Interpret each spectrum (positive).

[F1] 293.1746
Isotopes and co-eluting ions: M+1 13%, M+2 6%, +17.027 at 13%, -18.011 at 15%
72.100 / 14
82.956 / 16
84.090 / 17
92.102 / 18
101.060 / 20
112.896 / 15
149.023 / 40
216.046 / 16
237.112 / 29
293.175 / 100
Best ion formula, uncertain: C17H25O4+. This scan alone may not settle the call. It comes off at 4.4 min. CE 30.

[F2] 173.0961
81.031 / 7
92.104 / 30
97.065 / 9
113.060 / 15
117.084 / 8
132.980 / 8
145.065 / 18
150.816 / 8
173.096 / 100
Best ion formula, uncertain: C12H13O+. This scan alone may not settle the call. The spectrum may be mixed. It comes off at 4.4 min. CE 30.

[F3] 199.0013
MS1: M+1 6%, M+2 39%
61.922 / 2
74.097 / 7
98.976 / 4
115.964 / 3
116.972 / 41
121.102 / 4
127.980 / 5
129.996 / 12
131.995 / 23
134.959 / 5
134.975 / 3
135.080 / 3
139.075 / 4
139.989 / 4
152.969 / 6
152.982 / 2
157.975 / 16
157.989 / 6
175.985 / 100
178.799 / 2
Likely inorganic or metal-containing ion. Estimated probability 0.80. It comes off at 4.5 min. CE 30.

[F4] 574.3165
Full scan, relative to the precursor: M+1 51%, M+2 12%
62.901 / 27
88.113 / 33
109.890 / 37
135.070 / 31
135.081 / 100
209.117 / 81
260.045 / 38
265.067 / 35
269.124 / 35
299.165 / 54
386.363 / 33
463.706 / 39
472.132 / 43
Ion formula C35H44NO6+; adduct and structure open. This scan alone may not settle the call. It comes off at 4.5 min. CE 30.

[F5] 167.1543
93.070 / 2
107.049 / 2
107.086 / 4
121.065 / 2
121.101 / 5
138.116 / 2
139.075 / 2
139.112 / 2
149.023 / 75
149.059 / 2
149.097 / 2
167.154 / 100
Best ion formula, uncertain: C10H19N2+. This spectrum alone may not be enough to confirm it. The spectrum may be mixed. It comes off at 4.5 min. CE 30.

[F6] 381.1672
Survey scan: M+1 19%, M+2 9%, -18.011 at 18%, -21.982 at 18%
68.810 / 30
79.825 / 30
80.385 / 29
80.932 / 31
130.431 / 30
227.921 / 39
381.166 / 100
Ion formula C21H26NaO5+; adduct and structure open. This ion alone may not settle the call. Some main peaks are unassigned, so the spectrum may be mixed. It comes off at 4.6 min. CE 30.

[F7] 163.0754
61.029 / 6 (C2H5O2+)
91.068 / 5
92.103 / 6
105.034 / 100 (C7H5O+)
107.086 / 10 (C8H11+)
119.081 / 4
121.101 / 12
135.080 / 6 (C9H11O+)
136.081 / 5
145.101 / 6
150.131 / 6
163.075 / 40 (C10H11O2+ (precursor))
Ion formula C10H11O2+; adduct and structure open. This scan alone may not settle the call. Estimated probability 0.98. The spectrum may be mixed. It comes off at 4.6 min. CE 30.
Structure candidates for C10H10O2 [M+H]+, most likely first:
  Allyl benzoate, C=CCOC(=O)c1ccccc1 (39%)
  Benzoylacetone, CC(=O)CC(=O)c1ccccc1 (8%)
  1-(7-methoxycyclohepta-1,3,4,6-tetraen-1-yl)ethanone, COC1=CC=C=CC=C1C(C)=O (7%)
  not listed (46%)

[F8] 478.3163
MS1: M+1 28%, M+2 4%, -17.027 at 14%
75.045 / 5 (C3H7O2+)
80.105 / 1
88.113 / 25
117.055 / 5 (C5H9O3+)
117.091 / 4 (C6H13O2+)
135.080 / 43 (C9H11O+)
137.042 / 1
191.107 / 2
209.097 / 3
209.117 / 100 (C12H17O3+)
251.164 / 26 (C15H23O3+)
452.411 / 1
Best ion formula, uncertain: C27H44NO6+. Estimated probability 0.81. It comes off at 4.6 min. CE 30.

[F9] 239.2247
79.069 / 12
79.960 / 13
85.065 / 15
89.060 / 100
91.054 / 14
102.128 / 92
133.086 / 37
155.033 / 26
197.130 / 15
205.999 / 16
Unassigned. The spectrum may be mixed. It comes off at 4.6 min. CE 30.

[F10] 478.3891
57.039 / 1
75.045 / 6 (C3H7O2+)
88.113 / 28 (C5H14N+)
117.055 / 5 (C5H9O3+)
117.091 / 4 (C6H13O2+)
135.080 / 44 (C9H11O+)
191.106 / 2
202.100 / 2
209.087 / 2
209.096 / 2
209.117 / 100 (C12H17O3+)
209.137 / 2
251.134 / 2
251.164 / 24
409.839 / 1
Best ion formula, uncertain: C29H52NO4+. Estimated probability 0.62. The spectrum may be mixed. It comes off at 4.6 min. CE 30.

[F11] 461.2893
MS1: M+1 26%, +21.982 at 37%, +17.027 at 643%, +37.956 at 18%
54.036 / 9
66.964 / 9
92.105 / 13
99.032 / 10
117.055 / 11 (C5H9O3+)
117.090 / 9 (C6H13O2+)
135.081 / 88 (C9H11O+)
209.117 / 100 (C12H17O3+)
251.165 / 17 (C15H23O3+)
296.775 / 9
351.944 / 10
383.171 / 10
[M+H]+ of C27H40O6; best candidate, uncertain: CC(C)OCC(O)COc1ccc(C(C)(C)c2ccc(OCC(O)COC(C)C)cc2)cc1. Estimated probability 0.56. It comes off at 4.6 min. CE 30.
Structure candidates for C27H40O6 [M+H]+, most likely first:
  CC(C)OCC(O)COc1ccc(C(C)(C)c2ccc(OCC(O)COC(C)C)cc2)cc1 (56%)
  not listed (44%)

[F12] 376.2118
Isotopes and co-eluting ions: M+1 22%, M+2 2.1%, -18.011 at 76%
92.102 / 1
107.049 / 2
135.080 / 57 (C9H11O+)
161.096 / 14 (C11H13O+)
173.096 / 6 (C12H13O+)
191.107 / 100 (C12H15O2+ (*C(C)(C)c1ccc(OCC2CO2)cc1))
209.117 / 70 (C12H17O3+ (*C(C)(C)c1ccc(OCC(O)CO)cc1))
209.138 / 2
Likely Bisphenol A (2,3-dihydroxypropyl) glycidyl ether, CC(C)(c1ccc(OCC(O)CO)cc1)c1ccc(OCC2CO2)cc1 (C21H26O5, [M+NH4]+). Estimated probability 0.88. It comes off at 4.6 min. CE 30.
Structure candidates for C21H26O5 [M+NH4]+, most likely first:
  Bisphenol A (2,3-dihydroxypropyl) glycidyl ether, CC(C)(c1ccc(OCC(O)CO)cc1)c1ccc(OCC2CO2)cc1 (88%)
  not listed (12%)

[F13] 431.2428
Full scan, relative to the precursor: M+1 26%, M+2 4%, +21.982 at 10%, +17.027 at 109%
59.061 / 12
68.966 / 8
69.069 / 8
77.082 / 8
116.944 / 9
127.865 / 8
135.080 / 100 (C9H11O+)
161.096 / 22 (C11H13O+)
191.107 / 28 (C12H15O2+)
199.120 / 10
207.017 / 9
209.117 / 48 (C12H17O3+)
231.734 / 10
Best ion formula, uncertain: C25H35O6+. Class: Benzene and substituted derivatives. This scan alone may not settle the call. Estimated probability 0.75. It comes off at 4.6 min. CE 30.

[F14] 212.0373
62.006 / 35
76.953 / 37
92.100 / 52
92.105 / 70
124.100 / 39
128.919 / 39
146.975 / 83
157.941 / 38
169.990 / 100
Probably not a sample metabolite as such: iron adduct ion, FeC8H14NO2+. This scan alone may not settle the call. Estimated probability 0.70. The spectrum may be mixed. It comes off at 4.6 min. CE 30.

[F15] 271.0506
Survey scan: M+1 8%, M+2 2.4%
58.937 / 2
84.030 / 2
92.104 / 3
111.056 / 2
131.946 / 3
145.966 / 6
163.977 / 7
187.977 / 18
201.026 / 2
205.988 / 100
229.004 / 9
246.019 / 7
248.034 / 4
Likely inorganic or metal-containing ion. Estimated probability 0.80. It comes off at 4.7 min. CE 30.

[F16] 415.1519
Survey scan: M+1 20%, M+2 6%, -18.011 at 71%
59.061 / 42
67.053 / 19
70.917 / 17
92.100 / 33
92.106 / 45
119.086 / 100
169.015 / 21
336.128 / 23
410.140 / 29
Ion formula C21H28KO6+; adduct and structure open. This ion alone may not settle the call. Some main peaks are unassigned, so the spectrum may be mixed. It comes off at 4.7 min. CE 30.

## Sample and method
Organism or sample type: Homo sapiens
Acquired on: Thermo Q Exactive Orbitrap
Method: lipidomics, positive mode
Extract: MeOH:MeCN:H2O (5:3:2)
Material: cultured CD34+-derived reticulocytes
Data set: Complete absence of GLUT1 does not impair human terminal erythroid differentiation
